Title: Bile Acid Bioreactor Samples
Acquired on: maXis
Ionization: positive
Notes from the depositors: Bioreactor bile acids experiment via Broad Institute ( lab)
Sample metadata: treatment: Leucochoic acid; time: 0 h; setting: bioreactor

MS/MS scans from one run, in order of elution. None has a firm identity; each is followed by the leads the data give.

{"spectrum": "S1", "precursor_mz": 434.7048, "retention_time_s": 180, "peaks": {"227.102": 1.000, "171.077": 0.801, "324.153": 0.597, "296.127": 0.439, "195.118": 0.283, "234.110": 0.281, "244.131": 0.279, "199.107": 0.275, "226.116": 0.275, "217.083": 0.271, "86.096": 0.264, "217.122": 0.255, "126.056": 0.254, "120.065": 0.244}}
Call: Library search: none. No confident formula. By mass alone: 126.056 C6H8NO2+, 86.096 C5H12N+. Often a marker: 86.096 (leucine or isoleucine immonium); isomers are possible.

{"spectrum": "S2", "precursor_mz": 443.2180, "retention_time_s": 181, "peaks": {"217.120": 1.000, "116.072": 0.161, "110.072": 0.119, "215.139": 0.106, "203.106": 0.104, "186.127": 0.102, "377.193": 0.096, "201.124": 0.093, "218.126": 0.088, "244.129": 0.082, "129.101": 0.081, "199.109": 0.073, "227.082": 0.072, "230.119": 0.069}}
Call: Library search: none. Tentative formulas, best first: C24H31N2O6+, score 0.21. By mass alone: 116.072 C5H10NO2+.

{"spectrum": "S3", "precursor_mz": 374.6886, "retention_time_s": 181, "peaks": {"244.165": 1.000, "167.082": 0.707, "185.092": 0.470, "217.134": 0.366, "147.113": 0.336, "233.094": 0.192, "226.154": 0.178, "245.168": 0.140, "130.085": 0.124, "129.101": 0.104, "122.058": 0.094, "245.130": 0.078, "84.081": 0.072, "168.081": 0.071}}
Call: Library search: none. No confident formula. By mass alone: 84.081 C5H10N+.

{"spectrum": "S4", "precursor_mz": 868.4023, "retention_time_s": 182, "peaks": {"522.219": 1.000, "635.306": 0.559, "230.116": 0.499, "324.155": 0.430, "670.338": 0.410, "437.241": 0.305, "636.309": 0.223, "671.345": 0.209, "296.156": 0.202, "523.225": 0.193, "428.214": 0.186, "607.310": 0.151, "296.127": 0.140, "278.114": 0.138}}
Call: Tentative composition C37H58N9O15+. Estimated probability 0.79.

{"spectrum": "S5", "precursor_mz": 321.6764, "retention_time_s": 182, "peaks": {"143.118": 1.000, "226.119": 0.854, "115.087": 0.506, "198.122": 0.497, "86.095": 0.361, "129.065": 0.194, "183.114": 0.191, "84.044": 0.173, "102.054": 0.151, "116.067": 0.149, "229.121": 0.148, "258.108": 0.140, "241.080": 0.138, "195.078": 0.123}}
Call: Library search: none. No confident formula. By mass alone: 115.087 C5H11N2O+, 102.054 C4H8NO2+, 86.095 C5H12N+. Often a marker: 86.095 (leucine or isoleucine immonium); isomers are possible.

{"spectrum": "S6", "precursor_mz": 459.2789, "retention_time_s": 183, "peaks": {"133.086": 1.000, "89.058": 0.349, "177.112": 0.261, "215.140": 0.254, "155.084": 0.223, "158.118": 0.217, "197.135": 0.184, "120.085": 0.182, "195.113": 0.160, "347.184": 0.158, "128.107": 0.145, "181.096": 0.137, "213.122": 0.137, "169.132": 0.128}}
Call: [M+H]+ of C20H42O11, probably decaethylene glycol, OCCOCCOCCOCCOCCOCCOCCOCCOCCOCCO. A better scan would help confirm this. Estimated probability 0.76.
Chance of each structure for C20H42O11 [M+H]+: 0.76 decaethylene glycol, OCCOCCOCCOCCOCCOCCOCCOCCOCCOCCO; 0.24 none of these

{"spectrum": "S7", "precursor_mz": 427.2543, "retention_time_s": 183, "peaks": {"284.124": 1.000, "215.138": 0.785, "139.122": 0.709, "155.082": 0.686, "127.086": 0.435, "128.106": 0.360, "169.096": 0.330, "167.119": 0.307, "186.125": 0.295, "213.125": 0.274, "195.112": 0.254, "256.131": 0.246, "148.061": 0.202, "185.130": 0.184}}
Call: Ion C20H35N4O6+, likely [M+H]+ of C20H34N4O6; structure open. A better scan would help confirm this. Estimated probability 0.74.

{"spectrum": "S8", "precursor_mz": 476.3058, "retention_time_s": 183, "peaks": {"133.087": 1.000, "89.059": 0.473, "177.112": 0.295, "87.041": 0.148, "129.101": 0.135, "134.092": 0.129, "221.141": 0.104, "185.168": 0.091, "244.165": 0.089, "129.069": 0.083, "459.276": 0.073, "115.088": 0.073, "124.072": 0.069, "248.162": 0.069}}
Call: Peaks explained: 177.112 C8H17O4+, 133.087 C6H13O3+, 89.059 C4H9O2+. [M+NH4]+ of C20H42O11, probably decaethylene glycol, OCCOCCOCCOCCOCCOCCOCCOCCOCCOCCO. Class: Organooxygen compounds. Estimated probability 0.83.
Chance of each structure for C20H42O11 [M+NH4]+: 0.83 decaethylene glycol, OCCOCCOCCOCCOCCOCCOCCOCCOCCOCCO; 0.17 none of these

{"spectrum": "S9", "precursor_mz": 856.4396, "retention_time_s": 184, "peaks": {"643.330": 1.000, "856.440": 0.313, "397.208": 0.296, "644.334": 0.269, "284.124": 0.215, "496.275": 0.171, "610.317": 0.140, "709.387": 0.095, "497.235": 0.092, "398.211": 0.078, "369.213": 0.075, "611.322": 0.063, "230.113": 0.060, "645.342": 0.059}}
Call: Ion C37H62N9O14+, likely [M+H]+ of C37H61N9O14; structure open. Class: Carboxylic acids and derivatives. Estimated probability 0.84.
Chance of each structure for C37H61N9O14 [M+H]+: 0.07 CCC(C)C(NC(=O)C(CCC(=O)O)NC(=O)CNC(=O)C1CCCN1C(=O)C(NC(=O)C(N)CC(N)=O)C(C)C)C(=O)NC(C(=O)NC(CCC(=O)O)C(=O)O)C(C)C (in silico); 0.04 CC(C)CC(NC(=O)C(CCC(=O)O)NC(=O)CNC(=O)C1CCCN1C(=O)C(NC(=O)C(N)CC(N)=O)C(C)C)C(=O)NC(C(=O)NC(CCC(=O)O)C(=O)O)C(C)C (in silico); 0.89 none of these

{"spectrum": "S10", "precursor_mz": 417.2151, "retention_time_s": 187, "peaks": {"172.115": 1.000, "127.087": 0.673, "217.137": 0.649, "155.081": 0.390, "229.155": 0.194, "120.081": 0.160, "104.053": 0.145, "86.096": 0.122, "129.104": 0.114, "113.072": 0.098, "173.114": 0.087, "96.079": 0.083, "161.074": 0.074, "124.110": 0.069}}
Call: The ion is C21H29N4O5+. A better scan would help confirm this.

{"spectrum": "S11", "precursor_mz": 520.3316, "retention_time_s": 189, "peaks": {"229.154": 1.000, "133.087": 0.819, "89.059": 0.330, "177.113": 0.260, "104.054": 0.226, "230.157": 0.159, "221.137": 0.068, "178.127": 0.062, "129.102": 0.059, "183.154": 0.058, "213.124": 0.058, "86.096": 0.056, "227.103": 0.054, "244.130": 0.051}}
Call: Fragment formulas: 177.113 C8H17O4+, 133.087 C6H13O3+, 89.059 C4H9O2+. The ion is C22H50NO12+. Estimated probability 0.95.

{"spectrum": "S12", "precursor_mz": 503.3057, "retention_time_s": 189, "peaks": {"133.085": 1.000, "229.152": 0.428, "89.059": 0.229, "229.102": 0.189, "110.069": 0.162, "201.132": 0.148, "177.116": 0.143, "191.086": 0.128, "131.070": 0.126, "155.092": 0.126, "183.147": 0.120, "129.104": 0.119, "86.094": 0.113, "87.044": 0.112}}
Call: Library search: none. No confident formula. By mass alone: 89.059 C4H9O2+, 87.044 C4H7O2+. Often a marker: 89.059 (polyethylene glycol unit); isomers are possible.

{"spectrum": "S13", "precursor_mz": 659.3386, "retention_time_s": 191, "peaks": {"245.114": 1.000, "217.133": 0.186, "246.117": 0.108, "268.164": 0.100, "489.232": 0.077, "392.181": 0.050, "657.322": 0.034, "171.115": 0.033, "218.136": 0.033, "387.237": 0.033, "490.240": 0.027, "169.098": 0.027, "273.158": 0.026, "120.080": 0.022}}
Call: [M+H]+ of C32H46N6O9; probably CC(NC(=O)C(N)C(C)C)C(=O)N1CCCC1C(=O)NC(Cc1ccccc1)C(=O)N1CCCC1C(=O)NC(CCC(=O)O)C(=O)O or a near isomer. Estimated probability 0.80.
Chance of each structure for C32H46N6O9 [M+H]+: 0.80 CC(NC(=O)C(N)C(C)C)C(=O)N1CCCC1C(=O)NC(Cc1ccccc1)C(=O)N1CCCC1C(=O)NC(CCC(=O)O)C(=O)O; 0.20 none of these

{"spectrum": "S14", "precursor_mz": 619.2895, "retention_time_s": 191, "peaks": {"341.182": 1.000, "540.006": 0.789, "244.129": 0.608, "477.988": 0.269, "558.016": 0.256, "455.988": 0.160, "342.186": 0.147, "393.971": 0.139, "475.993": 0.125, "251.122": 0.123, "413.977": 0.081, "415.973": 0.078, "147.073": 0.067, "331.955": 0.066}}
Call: Ion C29H43N6O7S+, likely [M+H]+ of C29H42N6O7S; structure open.

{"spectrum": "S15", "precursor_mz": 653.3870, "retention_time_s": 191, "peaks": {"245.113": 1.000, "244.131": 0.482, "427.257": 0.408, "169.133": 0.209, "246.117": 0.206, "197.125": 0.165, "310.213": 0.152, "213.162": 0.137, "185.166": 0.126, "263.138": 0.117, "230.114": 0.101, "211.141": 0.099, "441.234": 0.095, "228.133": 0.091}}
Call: Peaks explained: 310.213 C16H28N3O3+, 263.138 C14H19N2O3+, 230.114 C9H16N3O4+, 197.125 C5H17N4O4+, 185.166 C10H21N2O+, 169.133 C9H17N2O+. Ion C31H53N6O9+, likely [M+H]+ of C31H52N6O9; structure open. Estimated probability 0.75.
Chance of each structure for C31H52N6O9 [M+H]+: 0.33 CC(C)CC(NC(=O)C(N)C(C)C)C(=O)N1CCCC1C(=O)NC(C(=O)N1CCCC1C(=O)NC(CCC(=O)O)C(=O)O)C(C)C; 0.67 none of these
